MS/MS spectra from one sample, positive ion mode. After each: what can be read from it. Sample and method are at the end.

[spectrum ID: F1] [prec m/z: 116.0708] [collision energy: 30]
70.065[100] C4H8N+
74.097[4]
110.847[2]
116.071[28] precursor
-> Ion C5H10NO2+, likely [M+H]+ of C5H9NO2; structure open. Likely class: Carboxylic acids and derivatives. Elutes at 0.4 min.
Ranked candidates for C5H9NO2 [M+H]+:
Proline, O=C(O)C1CCCN1: 0.41
something else: 0.59

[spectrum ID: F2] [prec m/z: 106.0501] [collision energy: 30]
60.045[100] C2H6NO+
62.233[3]
64.927[79]
67.579[3]
88.040[7] C3H6NO2+
101.754[3]
-> Ion C3H8NO3+, likely [M+H]+ of C3H7NO3; structure open. Elutes at 0.4 min.
Ranked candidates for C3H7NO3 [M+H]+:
SERINE, NC(CO)C(=O)O: 0.40
something else: 0.60

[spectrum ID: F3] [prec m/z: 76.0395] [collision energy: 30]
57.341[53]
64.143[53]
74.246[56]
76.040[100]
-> Tentative composition C2H6NO2+. This scan alone may not settle the call. Much of the strong signal is not assigned to this ion. Elutes at 0.4 min.

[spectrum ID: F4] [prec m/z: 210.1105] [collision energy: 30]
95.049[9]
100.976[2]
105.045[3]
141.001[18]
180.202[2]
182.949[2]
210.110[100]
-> Tentative composition C9H17NNaO3+. This ion alone may not settle the call. Elutes at 0.4 min.

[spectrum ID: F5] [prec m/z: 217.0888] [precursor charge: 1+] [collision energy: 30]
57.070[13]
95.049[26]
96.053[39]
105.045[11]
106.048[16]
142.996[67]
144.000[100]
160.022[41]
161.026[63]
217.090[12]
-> Probably not a sample metabolite as such: magnesium adduct ion, MgC4H16N3O4Na+. Elutes at 0.5 min.

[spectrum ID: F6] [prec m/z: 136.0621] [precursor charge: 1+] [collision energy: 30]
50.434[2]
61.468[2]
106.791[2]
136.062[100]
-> Tentative composition C5H6N5+. This scan alone may not settle the call. Elutes at 0.6 min.

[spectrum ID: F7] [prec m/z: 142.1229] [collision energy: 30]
70.065[100] C4H8N+
102.117[47]
133.736[44]
-> Ion formula C8H16NO+; adduct and structure open. This scan alone may not settle the call. Elutes at 0.8 min.

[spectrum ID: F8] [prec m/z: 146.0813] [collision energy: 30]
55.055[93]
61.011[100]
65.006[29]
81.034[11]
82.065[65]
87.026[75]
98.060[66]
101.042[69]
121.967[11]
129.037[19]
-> Ion formula C6H12NO3+; adduct and structure open. The spectrum may be mixed. Elutes at 0.8 min.

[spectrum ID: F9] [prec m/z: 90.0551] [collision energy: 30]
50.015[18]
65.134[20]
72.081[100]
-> Ion formula C3H8NO2+; adduct and structure open. This scan alone may not settle the call. Much of the strong signal is not assigned to this ion. Elutes at 0.8 min.

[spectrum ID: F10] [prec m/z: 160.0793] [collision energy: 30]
53.039[28] C4H5+
67.055[18] C5H7+
69.070[20] C5H9+
79.054[10] C6H7+
95.049[100] C6H7O+
96.081[61] C6H10N+
105.045[42]
115.058[10] C6H11S+
142.996[71]
160.079[53] precursor
-> Tentatively 6-methylsulfinylhexanenitrile, C[S+]([O-])CCCCCC#N or a related isomer (C7H13NOS, [M+H]+). Elutes at 0.8 min.
Ranked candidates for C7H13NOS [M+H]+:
6-methylsulfinylhexanenitrile, C[S+]([O-])CCCCCC#N: 0.37
6-(methylthio)hexanenitrile oxide, CSCCCCCC#[N+][O-]: 0.07
something else: 0.56

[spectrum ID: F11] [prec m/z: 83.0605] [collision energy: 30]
56.050[9] C3H6N+
66.849[1]
83.060[100] precursor
-> Ion C4H7N2+, likely [M+H]+ of C4H6N2; structure open. This scan alone may not settle the call. Elutes at 0.8 min.
Ranked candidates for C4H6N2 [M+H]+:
Fomepizole, Cc1cn[nH]c1: 0.24
4-methylimidazole, Cc1cnc[nH]1: 0.03
N-methylpyrazole, Cn1cccn1: 0.03
something else: 0.70

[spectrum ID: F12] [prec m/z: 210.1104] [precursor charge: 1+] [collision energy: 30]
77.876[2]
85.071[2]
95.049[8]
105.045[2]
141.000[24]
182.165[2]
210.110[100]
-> Ion formula C9H17NNaO3+; adduct and structure open. This ion alone may not settle the call. Elutes at 0.8 min.

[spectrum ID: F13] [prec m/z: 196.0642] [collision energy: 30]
81.070[13] C6H9+
84.045[19] C4H6NO+
95.086[14]
196.065[100] precursor
-> Ion C6H14NO4S+, likely [M+H]+ of C6H13NO4S; structure open. This scan alone may not settle the call. The spectrum may be mixed. Elutes at 0.8 min.
Ranked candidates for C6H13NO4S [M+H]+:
MES, O=S(=O)(O)CCN1CCOCC1: 0.10
something else: 0.90

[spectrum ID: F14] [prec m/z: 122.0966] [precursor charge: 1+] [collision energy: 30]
68.948[1]
81.070[1] C6H9+
122.097[100] precursor
-> Ion formula C8H12N+; adduct and structure open. This scan alone may not settle the call. Elutes at 0.8 min.

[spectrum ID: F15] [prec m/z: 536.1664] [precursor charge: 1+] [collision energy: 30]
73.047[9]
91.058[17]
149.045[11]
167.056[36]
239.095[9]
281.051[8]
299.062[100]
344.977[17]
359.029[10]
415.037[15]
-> Reads as siloxane background ion. Elutes at 0.9 min.

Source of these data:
Species: Arabidopsis thaliana
Instrument: Thermo Q Exactive HF hybrid Orbitrap
Run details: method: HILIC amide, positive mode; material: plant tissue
Project: Arabidopsis Nit1 knockout metabolomics
